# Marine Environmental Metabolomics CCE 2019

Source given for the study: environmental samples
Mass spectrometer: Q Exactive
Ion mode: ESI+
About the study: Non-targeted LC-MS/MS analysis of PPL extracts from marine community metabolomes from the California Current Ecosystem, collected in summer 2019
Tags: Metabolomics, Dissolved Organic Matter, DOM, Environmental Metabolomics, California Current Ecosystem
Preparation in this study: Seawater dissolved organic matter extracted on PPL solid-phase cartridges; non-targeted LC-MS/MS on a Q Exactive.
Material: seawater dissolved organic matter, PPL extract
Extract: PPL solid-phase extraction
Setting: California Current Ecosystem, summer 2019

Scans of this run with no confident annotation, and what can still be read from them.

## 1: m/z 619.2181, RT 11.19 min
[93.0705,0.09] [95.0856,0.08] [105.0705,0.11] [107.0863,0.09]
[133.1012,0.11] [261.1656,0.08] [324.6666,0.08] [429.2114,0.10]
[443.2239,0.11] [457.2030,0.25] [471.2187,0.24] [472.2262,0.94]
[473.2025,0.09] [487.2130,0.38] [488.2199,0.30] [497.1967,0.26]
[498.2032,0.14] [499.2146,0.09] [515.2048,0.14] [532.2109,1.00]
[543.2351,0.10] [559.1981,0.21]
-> Losses from the precursor: C2H4O2 to 559.1981. Low-mass fragments fit 107.0863 C8H11+, 105.0705 C8H9+, 95.0856 C7H11+, 93.0705 C7H9+.

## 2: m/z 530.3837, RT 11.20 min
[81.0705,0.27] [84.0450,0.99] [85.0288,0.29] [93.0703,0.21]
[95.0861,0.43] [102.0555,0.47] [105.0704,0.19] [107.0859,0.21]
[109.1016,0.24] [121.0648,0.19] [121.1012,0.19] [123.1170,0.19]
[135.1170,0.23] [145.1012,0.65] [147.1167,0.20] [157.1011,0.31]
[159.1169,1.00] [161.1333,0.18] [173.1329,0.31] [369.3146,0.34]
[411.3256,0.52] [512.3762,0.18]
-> Ion C32H52NO5+, likely [M+H]+ of C32H51NO5; structure open.

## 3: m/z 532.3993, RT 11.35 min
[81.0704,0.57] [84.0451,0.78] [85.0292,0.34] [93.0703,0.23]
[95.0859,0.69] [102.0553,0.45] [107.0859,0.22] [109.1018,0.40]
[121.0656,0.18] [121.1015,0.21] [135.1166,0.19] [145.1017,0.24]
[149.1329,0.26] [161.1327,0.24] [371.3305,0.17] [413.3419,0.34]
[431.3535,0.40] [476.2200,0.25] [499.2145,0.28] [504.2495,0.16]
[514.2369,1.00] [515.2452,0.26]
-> The ion is C32H54NO5+.

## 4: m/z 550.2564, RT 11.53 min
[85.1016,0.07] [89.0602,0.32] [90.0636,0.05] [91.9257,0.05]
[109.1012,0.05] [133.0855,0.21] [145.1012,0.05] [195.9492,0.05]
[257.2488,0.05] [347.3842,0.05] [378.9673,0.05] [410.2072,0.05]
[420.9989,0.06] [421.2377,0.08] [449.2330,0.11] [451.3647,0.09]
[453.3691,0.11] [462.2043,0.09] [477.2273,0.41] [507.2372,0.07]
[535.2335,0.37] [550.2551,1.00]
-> Low-mass fragments fit 145.1012 C11H13+, 109.1012 C8H13+, 89.0602 C4H9O2+, 85.1016 C6H13+.

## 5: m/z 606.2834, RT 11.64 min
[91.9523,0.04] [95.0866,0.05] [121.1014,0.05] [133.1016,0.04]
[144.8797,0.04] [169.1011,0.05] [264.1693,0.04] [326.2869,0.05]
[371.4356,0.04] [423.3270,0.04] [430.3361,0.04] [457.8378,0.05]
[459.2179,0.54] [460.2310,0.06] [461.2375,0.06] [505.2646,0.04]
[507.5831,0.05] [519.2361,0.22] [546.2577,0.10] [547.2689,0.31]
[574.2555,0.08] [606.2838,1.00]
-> Unknown.

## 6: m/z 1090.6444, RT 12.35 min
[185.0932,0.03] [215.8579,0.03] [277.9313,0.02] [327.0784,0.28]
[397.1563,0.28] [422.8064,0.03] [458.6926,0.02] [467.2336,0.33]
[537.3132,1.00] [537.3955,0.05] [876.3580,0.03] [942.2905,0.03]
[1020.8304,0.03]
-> Tentative composition C66H94NO8P2+. Another ion of the same compound would help confirm this. Much of the strong signal is not assigned to this ion.

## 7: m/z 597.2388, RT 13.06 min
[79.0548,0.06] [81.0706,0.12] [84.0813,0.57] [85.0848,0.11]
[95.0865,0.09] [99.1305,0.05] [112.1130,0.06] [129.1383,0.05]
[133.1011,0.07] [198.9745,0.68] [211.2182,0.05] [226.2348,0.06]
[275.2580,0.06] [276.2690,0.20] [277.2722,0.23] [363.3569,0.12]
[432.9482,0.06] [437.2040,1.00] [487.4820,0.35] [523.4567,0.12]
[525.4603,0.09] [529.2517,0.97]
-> Low-mass fragments fit 84.0813 C5H10N+, 79.0548 C6H7+.

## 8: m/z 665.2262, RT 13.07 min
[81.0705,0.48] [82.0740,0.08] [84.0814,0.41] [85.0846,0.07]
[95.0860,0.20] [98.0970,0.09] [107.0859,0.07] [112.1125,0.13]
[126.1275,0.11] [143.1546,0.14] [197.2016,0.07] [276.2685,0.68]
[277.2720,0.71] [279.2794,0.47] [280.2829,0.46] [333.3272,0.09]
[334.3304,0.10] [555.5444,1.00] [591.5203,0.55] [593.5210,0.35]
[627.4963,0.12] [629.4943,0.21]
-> Low-mass fragments fit 143.1546 C8H19N2+, 112.1125 C7H14N+, 107.0859 C8H11+, 98.0970 C6H12N+, 95.0860 C7H11+, 84.0814 C5H10N+, 81.0705 C6H9+.

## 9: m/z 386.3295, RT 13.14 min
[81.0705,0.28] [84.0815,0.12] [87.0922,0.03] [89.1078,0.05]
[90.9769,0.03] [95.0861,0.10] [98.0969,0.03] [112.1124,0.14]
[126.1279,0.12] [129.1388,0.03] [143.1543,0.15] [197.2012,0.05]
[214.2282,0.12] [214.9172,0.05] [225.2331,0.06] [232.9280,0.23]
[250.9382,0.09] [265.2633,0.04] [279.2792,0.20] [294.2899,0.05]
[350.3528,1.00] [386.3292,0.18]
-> Losses from the precursor: HCl to 350.3528. Low-mass fragments fit 143.1543 C8H19N2+, 126.1279 C8H16N+, 112.1124 C7H14N+, 95.0861 C7H11+, 89.1078 C4H13N2+, 84.0815 C5H10N+, 81.0705 C6H9+.
